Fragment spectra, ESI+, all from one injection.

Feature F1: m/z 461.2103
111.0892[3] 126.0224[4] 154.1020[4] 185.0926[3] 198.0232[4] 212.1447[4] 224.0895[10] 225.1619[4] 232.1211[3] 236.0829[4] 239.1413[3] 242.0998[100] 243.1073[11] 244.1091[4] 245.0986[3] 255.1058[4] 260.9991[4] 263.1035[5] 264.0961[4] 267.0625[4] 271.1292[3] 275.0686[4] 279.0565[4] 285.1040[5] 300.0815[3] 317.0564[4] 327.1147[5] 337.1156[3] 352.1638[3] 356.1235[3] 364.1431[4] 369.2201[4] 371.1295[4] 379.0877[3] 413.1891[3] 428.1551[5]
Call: Composition C18H34N2NaO10+; not identified further. A better scan would help confirm this. Eluted at 0.6 min.
Fragment ions: 327.1147 C12H20N2NaO7+; 243.1073 C8H19O8+; 242.0998 C9H17NNaO5+; 224.0895 C9H15NNaO4+

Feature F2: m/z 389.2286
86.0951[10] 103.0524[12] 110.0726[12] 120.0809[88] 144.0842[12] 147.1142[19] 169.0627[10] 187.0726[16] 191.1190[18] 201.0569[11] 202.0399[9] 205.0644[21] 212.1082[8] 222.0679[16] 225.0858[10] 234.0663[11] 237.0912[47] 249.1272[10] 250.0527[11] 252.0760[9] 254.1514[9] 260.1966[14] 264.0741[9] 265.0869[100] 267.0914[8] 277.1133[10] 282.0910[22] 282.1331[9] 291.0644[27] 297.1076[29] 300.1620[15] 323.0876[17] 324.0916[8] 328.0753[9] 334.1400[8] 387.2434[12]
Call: Small ions: 120.0809 C8H10N+. Often a marker: 120.0809 (phenylalanine immonium); isomers are possible. Eluted at 3.3 min.

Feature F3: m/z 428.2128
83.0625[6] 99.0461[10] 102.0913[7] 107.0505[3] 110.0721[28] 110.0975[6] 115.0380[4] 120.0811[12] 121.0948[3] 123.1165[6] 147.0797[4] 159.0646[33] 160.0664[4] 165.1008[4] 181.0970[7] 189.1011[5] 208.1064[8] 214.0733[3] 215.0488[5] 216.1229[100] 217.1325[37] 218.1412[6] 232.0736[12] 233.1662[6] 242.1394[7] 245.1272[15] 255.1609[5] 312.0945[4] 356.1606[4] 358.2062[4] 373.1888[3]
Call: Small ions: 123.1165 C9H15+, 120.0811 C8H10N+, 102.0913 C5H12NO+. Eluted at 3.4 min.

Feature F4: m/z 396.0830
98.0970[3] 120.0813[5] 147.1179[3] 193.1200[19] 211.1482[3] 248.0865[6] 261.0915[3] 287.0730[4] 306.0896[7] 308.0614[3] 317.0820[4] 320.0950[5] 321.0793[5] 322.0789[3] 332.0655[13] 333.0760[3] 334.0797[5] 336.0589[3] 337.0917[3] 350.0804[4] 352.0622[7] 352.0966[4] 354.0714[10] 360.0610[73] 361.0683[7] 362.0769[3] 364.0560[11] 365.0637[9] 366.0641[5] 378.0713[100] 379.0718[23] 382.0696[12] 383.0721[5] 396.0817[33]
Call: Tentative formulas, best first: C14H19N3NaO7S+ 0.21. Mass differences fit CH4O to 364.0560, 2 H2O to 360.0610. Small ions: 120.0813 C8H10N+. Eluted at 3.4 min.

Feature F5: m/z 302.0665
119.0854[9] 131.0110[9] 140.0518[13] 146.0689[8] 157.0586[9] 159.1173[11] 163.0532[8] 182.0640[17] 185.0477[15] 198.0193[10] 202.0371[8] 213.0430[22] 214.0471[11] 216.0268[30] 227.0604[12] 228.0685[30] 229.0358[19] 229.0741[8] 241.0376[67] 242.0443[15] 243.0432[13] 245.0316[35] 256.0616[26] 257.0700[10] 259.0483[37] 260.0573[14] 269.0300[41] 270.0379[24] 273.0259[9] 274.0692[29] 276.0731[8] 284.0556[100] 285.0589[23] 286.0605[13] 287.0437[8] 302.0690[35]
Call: Ion formula probably C15H12NO6+. A better scan would help confirm this. Eluted at 4.0 min.

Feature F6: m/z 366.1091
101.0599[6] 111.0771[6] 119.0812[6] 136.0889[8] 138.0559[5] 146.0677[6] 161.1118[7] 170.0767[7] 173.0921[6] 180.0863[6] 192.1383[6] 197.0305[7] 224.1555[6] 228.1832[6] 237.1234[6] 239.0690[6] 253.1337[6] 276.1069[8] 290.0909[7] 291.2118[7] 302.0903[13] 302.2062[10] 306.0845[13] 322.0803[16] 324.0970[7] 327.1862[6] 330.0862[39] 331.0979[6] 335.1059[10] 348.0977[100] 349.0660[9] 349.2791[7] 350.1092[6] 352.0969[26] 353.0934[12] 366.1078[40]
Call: Tentative formulas, best first: C19H16N3O5+ 0.13. Mass differences fit H2O to 348.0977. Small ions: 173.0921 C7H13N2O3+, 119.0812 C4H11N2O2+, 101.0599 C5H9O2+. Eluted at 4.0 min.

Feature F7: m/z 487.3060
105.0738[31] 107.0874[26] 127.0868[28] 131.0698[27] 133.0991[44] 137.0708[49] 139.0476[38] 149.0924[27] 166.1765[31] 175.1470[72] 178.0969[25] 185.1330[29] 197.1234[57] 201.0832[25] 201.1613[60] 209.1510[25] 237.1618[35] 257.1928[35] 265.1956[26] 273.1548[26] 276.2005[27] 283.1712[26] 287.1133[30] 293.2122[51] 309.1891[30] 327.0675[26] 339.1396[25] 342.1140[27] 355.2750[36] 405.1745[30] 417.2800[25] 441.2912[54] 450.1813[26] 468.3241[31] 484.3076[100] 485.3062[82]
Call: Ion formula probably C29H43O6+. A better scan would help confirm this. Eluted at 4.4 min.

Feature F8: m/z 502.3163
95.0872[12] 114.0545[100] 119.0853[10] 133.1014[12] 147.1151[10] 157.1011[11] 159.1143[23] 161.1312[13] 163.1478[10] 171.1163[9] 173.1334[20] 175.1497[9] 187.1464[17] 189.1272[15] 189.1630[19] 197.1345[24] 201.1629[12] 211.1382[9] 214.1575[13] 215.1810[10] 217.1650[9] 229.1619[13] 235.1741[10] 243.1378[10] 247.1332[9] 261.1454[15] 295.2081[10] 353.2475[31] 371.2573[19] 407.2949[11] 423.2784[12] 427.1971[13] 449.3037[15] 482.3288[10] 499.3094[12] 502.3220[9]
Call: Ion formula probably C29H44NO6+. Eluted at 4.4 min.
Fragment ions: 502.3220 precursor; 407.2949 C28H39O2+; 371.2573 C24H35O3+; 353.2475 C24H33O2+; 247.1332 C15H19O3+; 243.1378 C16H19O2+; 201.1629 C15H21+; 189.1630 C14H21+; 189.1272 C13H17O+; 171.1163 C13H15+; 163.1478 C12H19+; 157.1011 C12H13+; 133.1014 C10H13+; 119.0853 C9H11+; 114.0545 C5H8NO2+

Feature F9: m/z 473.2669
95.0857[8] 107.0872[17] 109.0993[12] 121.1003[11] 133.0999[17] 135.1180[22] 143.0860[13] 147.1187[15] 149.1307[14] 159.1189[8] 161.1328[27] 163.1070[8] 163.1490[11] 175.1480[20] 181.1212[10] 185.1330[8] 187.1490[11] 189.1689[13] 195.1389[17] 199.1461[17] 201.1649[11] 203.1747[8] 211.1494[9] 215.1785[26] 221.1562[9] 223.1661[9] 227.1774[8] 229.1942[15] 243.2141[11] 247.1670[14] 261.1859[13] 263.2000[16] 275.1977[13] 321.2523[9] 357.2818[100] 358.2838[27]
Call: Small ions: 163.1070 C6H15N2O3+, 161.1328 C12H17+, 143.0860 C11H11+, 95.0857 C7H11+. Eluted at 5.1 min.

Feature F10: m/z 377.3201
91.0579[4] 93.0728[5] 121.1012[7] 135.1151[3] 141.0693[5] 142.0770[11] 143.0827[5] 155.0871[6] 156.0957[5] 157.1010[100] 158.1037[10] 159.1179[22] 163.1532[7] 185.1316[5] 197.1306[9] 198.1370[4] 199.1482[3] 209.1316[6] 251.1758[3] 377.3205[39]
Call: Tentative formulas, best first: C28H41+ 0.75. If C28H41+: peaks explained: 209.1316 C16H17+, 185.1316 C14H17+, 157.1010 C12H13+, 141.0693 C11H9+, 121.1012 C9H13+. Eluted at 7.5 min.

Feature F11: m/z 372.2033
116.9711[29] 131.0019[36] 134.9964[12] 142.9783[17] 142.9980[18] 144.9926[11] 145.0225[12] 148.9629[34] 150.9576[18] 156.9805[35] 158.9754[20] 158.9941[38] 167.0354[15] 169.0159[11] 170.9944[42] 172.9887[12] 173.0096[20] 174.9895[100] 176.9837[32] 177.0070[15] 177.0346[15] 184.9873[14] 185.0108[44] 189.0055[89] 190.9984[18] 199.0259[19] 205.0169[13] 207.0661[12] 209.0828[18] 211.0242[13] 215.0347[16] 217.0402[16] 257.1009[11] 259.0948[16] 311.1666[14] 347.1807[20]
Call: Small ions: 142.9980 C5H3O5+. Eluted at 8.2 min.

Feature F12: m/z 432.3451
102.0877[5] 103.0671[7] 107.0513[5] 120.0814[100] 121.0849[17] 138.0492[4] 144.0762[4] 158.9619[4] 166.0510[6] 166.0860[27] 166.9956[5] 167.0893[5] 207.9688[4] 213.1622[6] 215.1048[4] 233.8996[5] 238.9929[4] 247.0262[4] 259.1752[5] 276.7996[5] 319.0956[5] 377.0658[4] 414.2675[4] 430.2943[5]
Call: Likely formula C27H45NO3 ([M+H]+, ion C27H46NO3+). A better scan would help confirm this. Eluted at 8.7 min.
Fragment ions: 166.0860 C9H12NO2+; 120.0814 C8H10N+

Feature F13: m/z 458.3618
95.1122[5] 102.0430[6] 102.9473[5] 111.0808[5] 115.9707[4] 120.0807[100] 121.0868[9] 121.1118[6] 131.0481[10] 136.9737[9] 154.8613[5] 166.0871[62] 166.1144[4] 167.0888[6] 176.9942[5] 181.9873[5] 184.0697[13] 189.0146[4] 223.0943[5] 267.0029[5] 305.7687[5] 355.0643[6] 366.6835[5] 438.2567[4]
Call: A weak lead: FA 20:1 amide of phenylalanine, C29H47NO3, [M+H]+. A better scan would help confirm this. Eluted at 8.8 min.
Fragment ions: 166.0871 C9H12NO2+; 131.0481 C9H7O+; 120.0807 C8H10N+; 111.0808 C7H11O+

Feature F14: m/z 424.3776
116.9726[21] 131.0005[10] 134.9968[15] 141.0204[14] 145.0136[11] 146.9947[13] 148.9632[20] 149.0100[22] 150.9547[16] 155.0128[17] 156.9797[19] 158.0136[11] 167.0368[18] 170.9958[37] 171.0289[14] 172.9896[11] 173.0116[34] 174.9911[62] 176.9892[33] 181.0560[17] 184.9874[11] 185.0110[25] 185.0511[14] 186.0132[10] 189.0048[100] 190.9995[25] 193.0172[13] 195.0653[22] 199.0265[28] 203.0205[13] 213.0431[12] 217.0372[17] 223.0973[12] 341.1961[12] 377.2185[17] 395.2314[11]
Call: Small ions: 171.0289 C7H7O5+, 145.0136 C5H5O5+. Eluted at 8.8 min.

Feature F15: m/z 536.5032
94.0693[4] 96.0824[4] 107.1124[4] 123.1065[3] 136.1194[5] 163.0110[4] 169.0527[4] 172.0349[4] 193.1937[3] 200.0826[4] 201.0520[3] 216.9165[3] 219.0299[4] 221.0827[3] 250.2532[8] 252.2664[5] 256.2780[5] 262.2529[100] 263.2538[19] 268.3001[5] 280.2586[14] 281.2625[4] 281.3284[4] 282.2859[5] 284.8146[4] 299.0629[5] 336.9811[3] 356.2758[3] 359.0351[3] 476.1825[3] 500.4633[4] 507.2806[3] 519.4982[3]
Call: Likely formula C34H65NO3 ([M+H]+, ion C34H66NO3+). A better scan would help confirm this. Eluted at 10.2 min.
Fragment ions: 268.3001 C18H38N+; 262.2529 C18H32N+; 250.2532 C17H32N+

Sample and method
Species: Mus musculus
Mass spectrometer: impact
Study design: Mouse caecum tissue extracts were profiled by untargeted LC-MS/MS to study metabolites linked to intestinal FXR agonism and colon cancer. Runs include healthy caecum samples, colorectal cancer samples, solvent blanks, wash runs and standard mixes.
Run details: health: healthy; method: C18 RP-UHPLC, Bruker Maxis Impact, positive ESI; extract: methanol-water (1:1); material: caecum tissue
Dataset: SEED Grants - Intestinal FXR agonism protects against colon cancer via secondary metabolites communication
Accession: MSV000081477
